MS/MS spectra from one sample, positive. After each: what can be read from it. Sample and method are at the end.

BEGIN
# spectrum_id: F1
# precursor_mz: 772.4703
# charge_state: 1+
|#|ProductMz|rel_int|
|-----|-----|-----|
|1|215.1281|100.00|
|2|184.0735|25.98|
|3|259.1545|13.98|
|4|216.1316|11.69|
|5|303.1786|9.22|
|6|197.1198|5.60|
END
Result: Ion formula probably C36H70NO16+. It comes off at 292 s.
Annotated peaks: m/z 184.0735 C9H12O4+•; m/z 215.1281 C11H19O4+; m/z 259.1545 C13H23O5+; m/z 303.1786 C15H27O6+
Ranked candidates for C36H66O16 [M+NH4]+: O=C(O)CCCCCCCC(=O)OCCOCCOCCOCCOCCOCCOCCOCCOCCOC(=O)CCCCCCCC(=O)O (in silico) (15%); something else (85%)

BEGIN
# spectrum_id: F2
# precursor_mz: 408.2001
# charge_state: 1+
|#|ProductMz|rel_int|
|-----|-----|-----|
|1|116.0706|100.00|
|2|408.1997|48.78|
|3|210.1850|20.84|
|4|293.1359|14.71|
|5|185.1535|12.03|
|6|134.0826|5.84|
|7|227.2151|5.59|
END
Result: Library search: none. Formula candidates: C19H31NNaO7+ 0.13. Small ions: 116.0706 C5H10NO2+. It comes off at 300 s.

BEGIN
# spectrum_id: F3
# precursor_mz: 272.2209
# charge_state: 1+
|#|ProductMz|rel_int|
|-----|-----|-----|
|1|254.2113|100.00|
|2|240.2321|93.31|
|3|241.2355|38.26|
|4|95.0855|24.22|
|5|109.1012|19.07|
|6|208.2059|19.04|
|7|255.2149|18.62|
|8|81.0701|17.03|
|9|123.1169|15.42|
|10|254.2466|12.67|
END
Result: Likely formula C15H29NO3 ([M+H]+, ion C15H30NO3+). It comes off at 290 s.
Annotated peaks: m/z 81.0701 C6H9+; m/z 95.0855 C7H11+; m/z 109.1012 C8H13+; m/z 208.2059 C14H26N+ (loss of CH2O2 + H2O); m/z 254.2113 C15H28NO2+ (loss of H2O)

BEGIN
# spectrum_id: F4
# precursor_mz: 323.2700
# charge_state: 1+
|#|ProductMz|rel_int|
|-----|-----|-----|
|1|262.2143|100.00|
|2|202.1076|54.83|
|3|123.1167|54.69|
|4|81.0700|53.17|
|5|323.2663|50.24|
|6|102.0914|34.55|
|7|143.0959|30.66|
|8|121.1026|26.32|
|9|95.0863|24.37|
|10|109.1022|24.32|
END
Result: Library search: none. Formula: undetermined. Small ions: 95.0863 C7H11+, 81.0700 C6H9+. It comes off at 299 s.

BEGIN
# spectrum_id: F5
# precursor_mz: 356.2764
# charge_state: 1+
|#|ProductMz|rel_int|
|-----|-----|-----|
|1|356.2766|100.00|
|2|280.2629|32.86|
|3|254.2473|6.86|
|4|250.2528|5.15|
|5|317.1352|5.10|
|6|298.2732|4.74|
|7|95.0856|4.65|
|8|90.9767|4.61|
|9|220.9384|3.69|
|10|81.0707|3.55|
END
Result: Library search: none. Formula: undetermined. Small ions: 95.0856 C7H11+, 81.0707 C6H9+. It comes off at 302 s.

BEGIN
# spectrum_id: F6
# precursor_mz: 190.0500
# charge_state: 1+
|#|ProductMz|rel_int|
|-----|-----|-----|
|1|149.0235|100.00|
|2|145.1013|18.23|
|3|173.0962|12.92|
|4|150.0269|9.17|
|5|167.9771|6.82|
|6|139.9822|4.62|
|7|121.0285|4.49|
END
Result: Ion formula probably C10H8NO3+. This spectrum alone may not be enough to confirm it. It comes off at 293 s.
Annotated peaks: m/z 121.0285 C7H5O2+ (loss of C3H3NO); m/z 149.0235 C8H5O3+ (loss of C2H3N)

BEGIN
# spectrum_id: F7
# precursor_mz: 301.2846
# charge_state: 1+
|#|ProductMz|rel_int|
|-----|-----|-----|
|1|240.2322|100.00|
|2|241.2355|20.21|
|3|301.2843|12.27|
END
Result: [M+H]+ of C17H36N2O2; probably lauramidopropyl dimethylamine oxide, CCCCCCCCCCCC(=O)NCCC[N+](C)(C)[O-] or a near isomer. It comes off at 297 s.
Annotated peaks: m/z 240.2322 C15H30NO+ (loss of C2H7NO); m/z 301.2843 C17H37N2O2+ (precursor)
Ranked candidates for C17H36N2O2 [M+H]+: lauramidopropyl dimethylamine oxide, CCCCCCCCCCCC(=O)NCCC[N+](C)(C)[O-] (76%); something else (24%)

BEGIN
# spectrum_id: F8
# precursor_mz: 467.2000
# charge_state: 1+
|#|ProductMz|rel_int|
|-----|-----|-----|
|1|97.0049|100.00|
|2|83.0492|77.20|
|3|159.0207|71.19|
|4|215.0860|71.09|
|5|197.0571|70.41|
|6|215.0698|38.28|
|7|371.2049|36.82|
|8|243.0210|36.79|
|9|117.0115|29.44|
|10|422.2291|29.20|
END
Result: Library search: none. Formula: undetermined. Small ions: 83.0492 C5H7O+. It comes off at 299 s.

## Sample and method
Organisms in the study include: Homo sapiens, Propionibacterium acnes
Instrument: Q Exactive
Preparation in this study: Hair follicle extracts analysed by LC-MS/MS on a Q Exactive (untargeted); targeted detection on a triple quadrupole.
Material: hair follicle extract
Dataset: hair follicles propimycin detection
